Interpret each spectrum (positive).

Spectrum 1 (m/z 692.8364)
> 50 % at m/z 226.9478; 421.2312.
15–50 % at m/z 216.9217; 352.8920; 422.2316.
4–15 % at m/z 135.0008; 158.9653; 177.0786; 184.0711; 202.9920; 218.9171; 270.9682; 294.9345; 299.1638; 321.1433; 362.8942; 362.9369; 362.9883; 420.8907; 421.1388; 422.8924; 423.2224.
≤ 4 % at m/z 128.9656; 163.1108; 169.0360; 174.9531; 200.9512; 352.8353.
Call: Reads as inorganic or metal-containing ion. Retention 10.1 min.

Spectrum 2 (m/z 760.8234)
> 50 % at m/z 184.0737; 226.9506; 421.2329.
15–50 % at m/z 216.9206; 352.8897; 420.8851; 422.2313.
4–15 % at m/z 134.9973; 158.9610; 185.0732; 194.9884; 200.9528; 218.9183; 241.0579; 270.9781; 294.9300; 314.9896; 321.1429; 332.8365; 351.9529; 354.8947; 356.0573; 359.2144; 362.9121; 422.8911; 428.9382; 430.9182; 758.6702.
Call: Probably not a sample metabolite as such: salt cluster ion, C10H10O20ClNa12+. This scan alone may not settle the call. Retention 10.3 min.

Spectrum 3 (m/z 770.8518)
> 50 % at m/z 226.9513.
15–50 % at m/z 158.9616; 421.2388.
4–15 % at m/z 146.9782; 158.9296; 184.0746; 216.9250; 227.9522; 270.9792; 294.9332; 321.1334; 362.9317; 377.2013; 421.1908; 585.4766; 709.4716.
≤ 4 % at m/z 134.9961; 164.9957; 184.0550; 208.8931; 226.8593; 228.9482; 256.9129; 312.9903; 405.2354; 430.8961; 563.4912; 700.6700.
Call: Probably not a sample metabolite as such: salt cluster ion, C11H7O18F6Na10+. This scan alone may not settle the call. Retention 10.3 min.

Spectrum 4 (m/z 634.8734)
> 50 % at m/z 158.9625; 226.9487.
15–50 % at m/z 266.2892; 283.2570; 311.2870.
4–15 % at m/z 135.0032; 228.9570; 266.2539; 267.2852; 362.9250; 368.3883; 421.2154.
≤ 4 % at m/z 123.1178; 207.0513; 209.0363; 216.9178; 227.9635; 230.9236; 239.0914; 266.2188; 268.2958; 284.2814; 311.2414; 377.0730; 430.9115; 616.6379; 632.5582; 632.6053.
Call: Reads as inorganic or metal-containing ion. This scan alone may not settle the call. Retention 10.4 min.

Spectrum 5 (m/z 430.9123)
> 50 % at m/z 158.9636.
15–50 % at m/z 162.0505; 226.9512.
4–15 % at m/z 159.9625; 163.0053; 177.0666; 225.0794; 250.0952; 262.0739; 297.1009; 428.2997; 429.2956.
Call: Probably not a sample metabolite as such: salt cluster ion, C6O6F9Na4+. Retention 10.5 min.

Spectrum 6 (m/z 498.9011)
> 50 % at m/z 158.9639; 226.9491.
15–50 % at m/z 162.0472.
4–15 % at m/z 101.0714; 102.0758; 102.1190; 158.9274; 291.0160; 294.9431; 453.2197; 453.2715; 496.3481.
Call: Reads as inorganic or metal-containing ion. This scan alone may not settle the call. Retention 10.5 min.

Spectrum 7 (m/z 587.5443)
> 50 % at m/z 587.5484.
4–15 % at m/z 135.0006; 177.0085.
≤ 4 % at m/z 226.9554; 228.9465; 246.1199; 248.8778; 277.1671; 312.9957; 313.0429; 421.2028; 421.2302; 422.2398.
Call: Reads as inorganic or metal-containing ion. This scan alone may not settle the call. Retention 10.6 min.

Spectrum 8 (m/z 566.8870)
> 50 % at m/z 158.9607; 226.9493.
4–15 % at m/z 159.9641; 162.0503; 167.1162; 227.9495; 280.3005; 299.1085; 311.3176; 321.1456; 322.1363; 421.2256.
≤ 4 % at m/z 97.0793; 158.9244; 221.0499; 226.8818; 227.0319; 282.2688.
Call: Probably not a sample metabolite as such: salt cluster ion, C8O8F12Na5+. Retention 10.8 min.

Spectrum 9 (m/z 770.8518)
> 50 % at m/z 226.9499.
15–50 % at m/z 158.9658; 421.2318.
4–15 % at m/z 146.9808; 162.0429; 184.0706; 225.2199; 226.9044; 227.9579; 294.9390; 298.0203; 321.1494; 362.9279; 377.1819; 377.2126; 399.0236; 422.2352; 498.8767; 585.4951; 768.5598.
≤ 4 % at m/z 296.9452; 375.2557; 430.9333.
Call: Probably not a sample metabolite as such: salt cluster ion, C11H7O18F6Na10+. This scan alone may not settle the call. Retention 10.9 min.

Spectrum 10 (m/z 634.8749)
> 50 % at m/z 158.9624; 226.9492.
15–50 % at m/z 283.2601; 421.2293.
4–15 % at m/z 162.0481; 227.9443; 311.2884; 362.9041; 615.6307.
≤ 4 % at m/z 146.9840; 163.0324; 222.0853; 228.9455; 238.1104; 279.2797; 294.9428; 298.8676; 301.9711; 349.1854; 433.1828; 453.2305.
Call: Reads as inorganic or metal-containing ion. This scan alone may not settle the call. Retention 11.0 min.

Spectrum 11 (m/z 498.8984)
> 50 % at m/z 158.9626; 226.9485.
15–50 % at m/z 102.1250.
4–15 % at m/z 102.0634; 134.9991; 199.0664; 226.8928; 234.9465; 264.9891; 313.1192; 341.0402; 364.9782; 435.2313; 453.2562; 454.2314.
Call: Reads as inorganic or metal-containing ion. Retention 11.0 min.

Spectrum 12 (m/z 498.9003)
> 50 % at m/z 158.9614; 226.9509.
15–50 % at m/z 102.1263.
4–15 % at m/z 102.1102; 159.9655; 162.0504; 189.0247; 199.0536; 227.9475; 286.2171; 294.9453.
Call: Reads as inorganic or metal-containing ion. This scan alone may not settle the call. Retention 11.9 min.

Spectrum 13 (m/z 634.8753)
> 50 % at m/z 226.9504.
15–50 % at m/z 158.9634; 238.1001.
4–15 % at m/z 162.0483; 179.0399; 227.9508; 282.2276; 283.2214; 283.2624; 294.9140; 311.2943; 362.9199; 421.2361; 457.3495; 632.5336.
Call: Reads as inorganic or metal-containing ion. Retention 12.0 min.

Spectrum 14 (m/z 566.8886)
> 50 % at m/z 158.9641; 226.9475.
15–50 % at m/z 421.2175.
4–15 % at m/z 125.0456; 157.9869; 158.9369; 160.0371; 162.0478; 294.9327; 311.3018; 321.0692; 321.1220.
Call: Probably not a sample metabolite as such: salt cluster ion, C8O8F12Na5+. Retention 12.0 min.

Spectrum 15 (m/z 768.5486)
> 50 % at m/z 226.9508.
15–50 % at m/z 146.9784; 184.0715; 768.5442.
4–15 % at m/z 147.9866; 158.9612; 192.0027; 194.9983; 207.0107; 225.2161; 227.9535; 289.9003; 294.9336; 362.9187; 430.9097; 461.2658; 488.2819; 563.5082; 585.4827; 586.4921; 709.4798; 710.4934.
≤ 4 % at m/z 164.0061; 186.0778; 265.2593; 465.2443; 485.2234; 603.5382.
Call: Ion formula probably C43H79NO8P+. Retention 12.2 min.

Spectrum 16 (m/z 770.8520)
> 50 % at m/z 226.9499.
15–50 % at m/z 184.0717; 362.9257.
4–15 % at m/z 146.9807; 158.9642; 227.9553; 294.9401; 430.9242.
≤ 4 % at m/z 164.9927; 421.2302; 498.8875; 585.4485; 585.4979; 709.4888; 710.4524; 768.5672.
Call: Probably not a sample metabolite as such: salt cluster ion, C11H7O18F6Na10+. Retention 12.3 min.

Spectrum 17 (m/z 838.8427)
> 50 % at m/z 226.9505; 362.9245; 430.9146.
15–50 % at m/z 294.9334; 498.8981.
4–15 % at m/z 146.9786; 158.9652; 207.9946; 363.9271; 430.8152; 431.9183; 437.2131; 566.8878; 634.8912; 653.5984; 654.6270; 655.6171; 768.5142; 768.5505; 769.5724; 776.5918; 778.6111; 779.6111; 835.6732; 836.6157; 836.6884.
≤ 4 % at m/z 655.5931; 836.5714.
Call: Probably not a sample metabolite as such: salt cluster ion, C12H8O20F6Na11+. Retention 12.3 min.

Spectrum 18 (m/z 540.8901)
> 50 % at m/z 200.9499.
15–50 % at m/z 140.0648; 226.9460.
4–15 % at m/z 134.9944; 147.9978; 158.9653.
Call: Reads as inorganic or metal-containing ion. Retention 12.3 min.

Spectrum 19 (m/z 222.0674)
> 50 % at m/z 142.0756 [C11H10+•].
15–50 % at m/z 141.0684 [C11H9+]; 155.9718; 170.0716; 177.0442 [C11H10Cl+]; 205.0389 [C12H10ClO+].
4–15 % at m/z 98.0540; 102.9262; 113.9476; 131.9588; 131.9773; 132.9647; 138.9962; 143.0810; 148.9770; 149.0054; 152.0544; 159.9688; 164.0204; 164.9452; 177.0159; 177.9553; 179.0456; 188.9703; 189.0262; 204.0578; 206.0587; 214.9385.
Call: Ion formula probably C12H13ClNO+. Retention 12.6 min.

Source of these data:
Source given for the study: animalia
Instrument: maXis
Preparation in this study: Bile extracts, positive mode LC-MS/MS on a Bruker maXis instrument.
Method: positive mode LC-MS/MS, maXis
Material: bile
Project: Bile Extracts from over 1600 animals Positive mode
Keywords: Bile Acids, Animals, Bile Salts
Repository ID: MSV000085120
